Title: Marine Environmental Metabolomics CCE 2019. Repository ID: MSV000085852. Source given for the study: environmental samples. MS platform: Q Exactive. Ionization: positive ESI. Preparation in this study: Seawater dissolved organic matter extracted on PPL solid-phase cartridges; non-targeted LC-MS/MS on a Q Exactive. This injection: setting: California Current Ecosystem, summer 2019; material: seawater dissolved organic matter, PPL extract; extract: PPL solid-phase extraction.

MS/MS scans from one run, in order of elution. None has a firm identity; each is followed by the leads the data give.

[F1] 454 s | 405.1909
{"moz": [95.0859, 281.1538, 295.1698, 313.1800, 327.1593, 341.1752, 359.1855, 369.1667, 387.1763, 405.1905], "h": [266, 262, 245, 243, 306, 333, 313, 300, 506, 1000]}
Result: Likely formula C22H28O7 ([M+H]+, ion C22H29O7+).
Peak formulas, by exact mass: 95.0859 = C7H11+ | 281.1538 = C19H21O2+ loss of C3H8O5 | 295.1698 = C20H23O2+ loss of C2H6O5 | 313.1800 = C20H25O3+ loss of C2H4O4 | 327.1593 = C20H23O4+ loss of C2H6O3 | 341.1752 = C21H25O4+ loss of CH2O2 + H2O | 359.1855 = C21H27O5+ loss of CH2O2 | 405.1905 = C22H29O7+ (precursor)

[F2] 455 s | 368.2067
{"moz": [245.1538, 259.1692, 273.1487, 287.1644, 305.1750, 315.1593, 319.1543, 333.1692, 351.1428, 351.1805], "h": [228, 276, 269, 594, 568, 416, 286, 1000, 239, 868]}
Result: Likely formula C19H26O6 ([M+NH4]+, ion C19H30NO6+).
Peak formulas, by exact mass: 245.1538 = C16H21O2+ loss of C3H9NO4 | 273.1487 = C17H21O3+ loss of C2H9NO3 | 287.1644 = C18H23O3+ loss of CH7NO3 | 305.1750 = C18H25O4+ loss of CH5NO2 | 315.1593 = C19H23O4+ loss of 2 H2O + NH3 | 319.1543 = C18H23O5+ loss of CH7NO | 351.1805 = C19H27O6+ loss of NH3

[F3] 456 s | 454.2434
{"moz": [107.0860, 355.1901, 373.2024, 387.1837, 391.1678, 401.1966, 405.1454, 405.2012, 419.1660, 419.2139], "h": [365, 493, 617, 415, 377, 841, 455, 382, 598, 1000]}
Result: Ion formula C23H36NO8+; adduct and structure open.
Peak formulas, by exact mass: 107.0860 = C8H11+ | 373.2024 = C22H29O5+ loss of CH7NO3 | 401.1966 = C23H29O6+ loss of 2 H2O + NH3

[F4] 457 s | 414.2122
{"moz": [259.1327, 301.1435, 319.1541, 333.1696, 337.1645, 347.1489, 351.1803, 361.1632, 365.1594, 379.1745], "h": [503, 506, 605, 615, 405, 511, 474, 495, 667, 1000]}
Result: Likely formula C20H28O8 ([M+NH4]+, ion C20H32NO8+).

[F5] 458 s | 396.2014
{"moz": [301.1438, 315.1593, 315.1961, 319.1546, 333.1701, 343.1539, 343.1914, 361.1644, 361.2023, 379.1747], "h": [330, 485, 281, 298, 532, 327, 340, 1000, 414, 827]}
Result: Likely formula C20H26O7 ([M+NH4]+, ion C20H30NO7+).
Peak formulas, by exact mass: 301.1438 = C18H21O4+ loss of C2H9NO3 | 315.1593 = C19H23O4+ loss of CH7NO3 | 319.1546 = C18H23O5+ loss of C2H7NO2 | 333.1701 = C19H25O5+ loss of CH5NO2

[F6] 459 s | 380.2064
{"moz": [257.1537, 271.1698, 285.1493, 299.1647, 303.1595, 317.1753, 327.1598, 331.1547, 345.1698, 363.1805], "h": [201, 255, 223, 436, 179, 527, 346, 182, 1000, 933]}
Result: Likely formula C20H26O6 ([M+NH4]+, ion C20H30NO6+).
Peak formulas, by exact mass: 257.1537 = C17H21O2+ loss of C3H9NO4 | 271.1698 = C18H23O2+ loss of C2H7NO4 | 285.1493 = C18H21O3+ loss of C2H9NO3 | 299.1647 = C19H23O3+ loss of CH7NO3 | 303.1595 = C18H23O4+ loss of C2H7NO2 | 317.1753 = C19H25O4+ loss of CH5NO2 | 327.1598 = C20H23O4+ loss of 2 H2O + NH3 | 331.1547 = C19H23O5+ loss of CH7NO | 363.1805 = C20H27O6+ loss of NH3

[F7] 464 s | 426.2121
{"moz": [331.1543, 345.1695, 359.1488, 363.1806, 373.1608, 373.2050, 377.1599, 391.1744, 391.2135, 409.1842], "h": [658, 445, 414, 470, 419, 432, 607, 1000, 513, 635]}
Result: Likely formula C21H28O8 ([M+NH4]+, ion C21H32NO8+).

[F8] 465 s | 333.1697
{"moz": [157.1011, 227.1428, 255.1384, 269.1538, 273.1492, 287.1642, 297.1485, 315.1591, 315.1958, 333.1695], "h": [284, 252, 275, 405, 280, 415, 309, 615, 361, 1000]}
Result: Ion formula C19H25O5+; adduct and structure open.
Peak formulas, by exact mass: 157.1011 = C12H13+ loss of C7H12O5 | 255.1384 = C17H19O2+ loss of C2H6O3 | 269.1538 = C18H21O2+ loss of CH2O2 + H2O | 273.1492 = C17H21O3+ loss of C2H4O2 | 333.1695 = C19H25O5+ (precursor)

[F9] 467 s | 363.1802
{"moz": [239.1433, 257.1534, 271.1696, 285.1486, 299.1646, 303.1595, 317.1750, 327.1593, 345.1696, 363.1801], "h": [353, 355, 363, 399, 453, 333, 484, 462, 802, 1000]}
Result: Likely formula C20H26O6 ([M+H]+, ion C20H27O6+).
Peak formulas, by exact mass: 239.1433 = C17H19O+ loss of C3H8O5 | 271.1696 = C18H23O2+ loss of C2H4O4 | 299.1646 = C19H23O3+ loss of CH2O2 + H2O | 303.1595 = C18H23O4+ loss of C2H4O2 | 317.1750 = C19H25O4+ loss of CH2O2 | 327.1593 = C20H23O4+ loss of 2 H2O | 363.1801 = C20H27O6+ (precursor)

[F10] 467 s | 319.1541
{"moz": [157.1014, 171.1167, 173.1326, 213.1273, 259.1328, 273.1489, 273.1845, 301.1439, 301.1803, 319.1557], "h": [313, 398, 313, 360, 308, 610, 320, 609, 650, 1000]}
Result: Ion formula C18H23O5+; adduct and structure open.
Peak formulas, by exact mass: 157.1014 = C12H13+ loss of C6H10O5 | 171.1167 = C13H15+ loss of C5H8O5 | 173.1326 = C13H17+ loss of C5H6O5 | 213.1273 = C15H17O+ loss of C3H6O4 | 273.1489 = C17H21O3+ loss of CH2O2 | 301.1439 = C18H21O4+ loss of H2O | 319.1557 = C18H23O5+ (precursor)

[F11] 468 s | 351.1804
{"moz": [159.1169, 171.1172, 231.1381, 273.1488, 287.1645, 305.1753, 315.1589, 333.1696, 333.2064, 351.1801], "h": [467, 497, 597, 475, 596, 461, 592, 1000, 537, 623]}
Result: Likely formula C19H26O6 ([M+H]+, ion C19H27O6+).
Peak formulas, by exact mass: 159.1169 = C12H15+ loss of C7H12O6 | 171.1172 = C13H15+ loss of C6H12O6 | 231.1381 = C15H19O2+ loss of C4H8O4 | 273.1488 = C17H21O3+ loss of C2H6O3 | 287.1645 = C18H23O3+ loss of CH2O2 + H2O | 305.1753 = C18H25O4+ loss of CH2O2 | 351.1801 = C19H27O6+ (precursor)

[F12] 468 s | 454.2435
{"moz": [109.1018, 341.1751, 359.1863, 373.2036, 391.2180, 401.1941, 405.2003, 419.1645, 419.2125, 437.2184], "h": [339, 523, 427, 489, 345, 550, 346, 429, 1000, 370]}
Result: Likely formula C23H32O8 ([M+NH4]+, ion C23H36NO8+).
Peak formulas, by exact mass: 109.1018 = C8H13+ | 341.1751 = C21H25O4+ loss of C2H11NO4 | 359.1863 = C21H27O5+ loss of C2H9NO3 | 373.2036 = C22H29O5+ loss of CH7NO3 | 437.2184 = C23H33O8+ loss of NH3

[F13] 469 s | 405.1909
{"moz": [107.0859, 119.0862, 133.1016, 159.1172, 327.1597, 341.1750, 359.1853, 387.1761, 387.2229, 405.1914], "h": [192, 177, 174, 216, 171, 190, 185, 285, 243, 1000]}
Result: Likely formula C22H28O7 ([M+H]+, ion C22H29O7+).
Peak formulas, by exact mass: 107.0859 = C8H11+ | 119.0862 = C9H11+ | 133.1016 = C10H13+ | 159.1172 = C12H15+ | 327.1597 = C20H23O4+ loss of C2H6O3 | 341.1750 = C21H25O4+ loss of CH2O2 + H2O | 405.1914 = C22H29O7+ (precursor)

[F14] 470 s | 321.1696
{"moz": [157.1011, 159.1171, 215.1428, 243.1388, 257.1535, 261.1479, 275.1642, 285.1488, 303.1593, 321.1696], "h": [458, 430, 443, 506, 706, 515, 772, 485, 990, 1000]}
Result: Likely formula C18H24O5 ([M+H]+, ion C18H25O5+).
Peak formulas, by exact mass: 157.1011 = C12H13+ loss of C6H12O5 | 159.1171 = C12H15+ loss of C6H10O5 | 243.1388 = C16H19O2+ loss of C2H6O3 | 275.1642 = C17H23O3+ loss of CH2O2 | 285.1488 = C18H21O3+ loss of 2 H2O | 303.1593 = C18H23O4+ loss of H2O | 321.1696 = C18H25O5+ (precursor)

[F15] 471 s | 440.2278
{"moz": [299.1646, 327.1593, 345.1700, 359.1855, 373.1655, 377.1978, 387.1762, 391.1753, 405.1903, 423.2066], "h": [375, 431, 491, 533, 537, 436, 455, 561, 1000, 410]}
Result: Likely formula C22H30O8 ([M+NH4]+, ion C22H34NO8+).
Peak formulas, by exact mass: 299.1646 = C19H23O3+ loss of C3H11NO5 | 327.1593 = C20H23O4+ loss of C2H11NO4 | 345.1700 = C20H25O5+ loss of C2H9NO3 | 359.1855 = C21H27O5+ loss of CH7NO3 | 373.1655 = C21H25O6+ loss of CH9NO2 | 377.1978 = C21H29O6+ loss of CH5NO2 | 391.1753 = C21H27O7+ loss of CH7NO

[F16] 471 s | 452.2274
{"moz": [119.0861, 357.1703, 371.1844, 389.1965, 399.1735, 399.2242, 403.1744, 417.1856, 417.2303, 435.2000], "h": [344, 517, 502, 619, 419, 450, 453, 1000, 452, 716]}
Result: Likely formula C23H30O8 ([M+NH4]+, ion C23H34NO8+). Class: Prenol lipids. A better scan would help confirm this.
Peak formulas, by exact mass: 119.0861 = C9H11+ | 357.1703 = C21H25O5+ loss of C2H9NO3 | 389.1965 = C22H29O6+ loss of CH5NO2

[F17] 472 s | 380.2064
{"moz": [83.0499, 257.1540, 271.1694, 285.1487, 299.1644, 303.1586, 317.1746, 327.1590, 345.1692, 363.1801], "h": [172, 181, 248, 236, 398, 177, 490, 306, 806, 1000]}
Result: Likely formula C20H26O6 ([M+NH4]+, ion C20H30NO6+).

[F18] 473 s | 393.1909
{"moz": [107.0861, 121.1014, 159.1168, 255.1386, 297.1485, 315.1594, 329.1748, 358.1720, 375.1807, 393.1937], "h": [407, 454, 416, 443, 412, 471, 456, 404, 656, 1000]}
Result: Likely formula C21H28O7 ([M+H]+, ion C21H29O7+).
Peak formulas, by exact mass: 107.0861 = C8H11+ | 121.1014 = C9H13+ | 159.1168 = C12H15+ | 255.1386 = C17H19O2+ loss of C4H10O5 | 315.1594 = C19H23O4+ loss of C2H6O3 | 375.1807 = C21H27O6+ loss of H2O | 393.1937 = C21H29O7+ (precursor)

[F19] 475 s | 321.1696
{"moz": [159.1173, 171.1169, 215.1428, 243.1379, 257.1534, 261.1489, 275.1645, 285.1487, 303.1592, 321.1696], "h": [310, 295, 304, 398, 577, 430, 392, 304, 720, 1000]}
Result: Likely formula C18H24O5 ([M+H]+, ion C18H25O5+).
Peak formulas, by exact mass: 159.1173 = C12H15+ loss of C6H10O5 | 171.1169 = C13H15+ loss of C5H10O5 | 261.1489 = C16H21O3+ loss of C2H4O2 | 275.1645 = C17H23O3+ loss of CH2O2 | 285.1487 = C18H21O3+ loss of 2 H2O | 321.1696 = C18H25O5+ (precursor)

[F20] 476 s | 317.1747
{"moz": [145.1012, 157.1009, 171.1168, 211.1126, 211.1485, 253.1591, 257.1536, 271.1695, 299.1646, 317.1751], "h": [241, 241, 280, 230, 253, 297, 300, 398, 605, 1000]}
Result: Likely formula C19H24O4 ([M+H]+, ion C19H25O4+).
Peak formulas, by exact mass: 157.1009 = C12H13+ loss of C7H12O4 | 171.1168 = C13H15+ loss of C6H10O4 | 211.1126 = C15H15O+ loss of C4H10O3 | 211.1485 = C16H19+ loss of C3H6O4 | 253.1591 = C18H21O+ loss of CH2O2 + H2O | 257.1536 = C17H21O2+ loss of C2H4O2 | 271.1695 = C18H23O2+ loss of CH2O2 | 299.1646 = C19H23O3+ loss of H2O | 317.1751 = C19H25O4+ (precursor)

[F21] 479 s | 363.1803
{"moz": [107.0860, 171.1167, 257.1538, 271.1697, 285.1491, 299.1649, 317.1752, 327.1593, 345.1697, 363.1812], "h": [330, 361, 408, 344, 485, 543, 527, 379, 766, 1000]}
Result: Likely formula C20H26O6 ([M+H]+, ion C20H27O6+).
Peak formulas, by exact mass: 107.0860 = C8H11+ | 171.1167 = C13H15+ loss of C7H12O6 | 257.1538 = C17H21O2+ loss of C3H6O4 | 271.1697 = C18H23O2+ loss of C2H4O4 | 285.1491 = C18H21O3+ loss of C2H6O3 | 299.1649 = C19H23O3+ loss of CH2O2 + H2O | 317.1752 = C19H25O4+ loss of CH2O2 | 327.1593 = C20H23O4+ loss of 2 H2O | 363.1812 = C20H27O6+ (precursor)

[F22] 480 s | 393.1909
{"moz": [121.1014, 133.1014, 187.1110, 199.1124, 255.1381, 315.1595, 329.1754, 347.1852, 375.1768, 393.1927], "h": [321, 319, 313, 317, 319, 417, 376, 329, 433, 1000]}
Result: Likely formula C21H28O7 ([M+H]+, ion C21H29O7+).
Peak formulas, by exact mass: 121.1014 = C9H13+ | 133.1014 = C10H13+ | 199.1124 = C14H15O+ loss of C7H14O6 | 255.1381 = C17H19O2+ loss of C4H10O5 | 315.1595 = C19H23O4+ loss of C2H6O3 | 329.1754 = C20H25O4+ loss of CH2O2 + H2O | 393.1927 = C21H29O7+ (precursor)

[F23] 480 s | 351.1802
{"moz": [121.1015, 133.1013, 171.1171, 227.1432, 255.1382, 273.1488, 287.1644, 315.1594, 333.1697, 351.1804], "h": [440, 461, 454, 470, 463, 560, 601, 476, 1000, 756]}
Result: Likely formula C19H26O6 ([M+H]+, ion C19H27O6+).
Peak formulas, by exact mass: 121.1015 = C9H13+ | 133.1013 = C10H13+ | 171.1171 = C13H15+ loss of C6H12O6 | 227.1432 = C16H19O+ loss of C3H8O5 | 255.1382 = C17H19O2+ loss of C2H8O4 | 273.1488 = C17H21O3+ loss of C2H6O3 | 287.1644 = C18H23O3+ loss of CH2O2 + H2O | 315.1594 = C19H23O4+ loss of 2 H2O | 351.1804 = C19H27O6+ (precursor)

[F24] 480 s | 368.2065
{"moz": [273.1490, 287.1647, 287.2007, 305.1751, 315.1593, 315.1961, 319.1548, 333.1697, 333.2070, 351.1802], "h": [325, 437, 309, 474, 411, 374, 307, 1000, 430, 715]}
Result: Likely formula C19H26O6 ([M+NH4]+, ion C19H30NO6+).
Peak formulas, by exact mass: 273.1490 = C17H21O3+ loss of C2H9NO3 | 287.1647 = C18H23O3+ loss of CH7NO3 | 305.1751 = C18H25O4+ loss of CH5NO2 | 315.1593 = C19H23O4+ loss of 2 H2O + NH3 | 319.1548 = C18H23O5+ loss of CH7NO

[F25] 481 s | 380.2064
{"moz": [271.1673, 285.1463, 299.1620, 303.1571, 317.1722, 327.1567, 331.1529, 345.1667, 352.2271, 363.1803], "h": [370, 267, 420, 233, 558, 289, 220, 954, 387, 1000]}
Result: Best ion formula, uncertain: C20H30NO6+. This ion alone may not settle the call.

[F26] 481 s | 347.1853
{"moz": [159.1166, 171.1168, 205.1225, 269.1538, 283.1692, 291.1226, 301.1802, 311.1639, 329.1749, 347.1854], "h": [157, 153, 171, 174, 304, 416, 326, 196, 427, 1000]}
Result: Ion formula C20H27O5+; adduct and structure open.
Peak formulas, by exact mass: 159.1166 = C12H15+ loss of C8H12O5 | 171.1168 = C13H15+ loss of C7H12O5 | 205.1225 = C13H17O2+ loss of C7H10O3 | 269.1538 = C18H21O2+ loss of C2H6O3 | 301.1802 = C19H25O3+ loss of CH2O2 | 347.1854 = C20H27O5+ (precursor)

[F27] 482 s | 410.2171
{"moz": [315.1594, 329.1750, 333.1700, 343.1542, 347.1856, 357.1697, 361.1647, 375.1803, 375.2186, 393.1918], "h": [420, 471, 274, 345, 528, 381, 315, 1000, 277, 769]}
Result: Likely formula C21H28O7 ([M+NH4]+, ion C21H32NO7+).
Peak formulas, by exact mass: 315.1594 = C19H23O4+ loss of C2H9NO3 | 329.1750 = C20H25O4+ loss of CH7NO3 | 333.1700 = C19H25O5+ loss of C2H7NO2 | 343.1542 = C20H23O5+ loss of CH9NO2 | 347.1856 = C20H27O5+ loss of CH5NO2 | 393.1918 = C21H29O7+ loss of NH3

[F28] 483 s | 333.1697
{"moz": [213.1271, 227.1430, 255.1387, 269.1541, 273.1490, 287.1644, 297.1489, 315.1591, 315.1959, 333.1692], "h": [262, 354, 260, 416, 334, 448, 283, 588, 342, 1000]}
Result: Ion formula C19H25O5+; adduct and structure open.
Peak formulas, by exact mass: 227.1430 = C16H19O+ loss of C3H6O4 | 255.1387 = C17H19O2+ loss of C2H6O3 | 269.1541 = C18H21O2+ loss of CH2O2 + H2O | 273.1490 = C17H21O3+ loss of C2H4O2 | 287.1644 = C18H23O3+ loss of CH2O2 | 297.1489 = C19H21O3+ loss of 2 H2O | 333.1692 = C19H25O5+ (precursor)

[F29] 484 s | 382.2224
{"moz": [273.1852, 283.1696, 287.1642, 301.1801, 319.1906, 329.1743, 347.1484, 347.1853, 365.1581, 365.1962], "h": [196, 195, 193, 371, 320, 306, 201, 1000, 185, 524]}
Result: Likely formula C20H28O6 ([M+NH4]+, ion C20H32NO6+).

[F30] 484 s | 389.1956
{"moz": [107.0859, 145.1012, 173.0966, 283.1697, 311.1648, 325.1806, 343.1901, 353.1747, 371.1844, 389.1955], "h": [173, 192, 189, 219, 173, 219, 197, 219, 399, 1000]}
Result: Likely formula C22H28O6 ([M+H]+, ion C22H29O6+).
Peak formulas, by exact mass: 107.0859 = C8H11+ | 283.1697 = C19H23O2+ loss of C3H6O4 | 311.1648 = C20H23O3+ loss of C2H6O3 | 325.1806 = C21H25O3+ loss of CH2O2 + H2O | 389.1955 = C22H29O6+ (precursor)
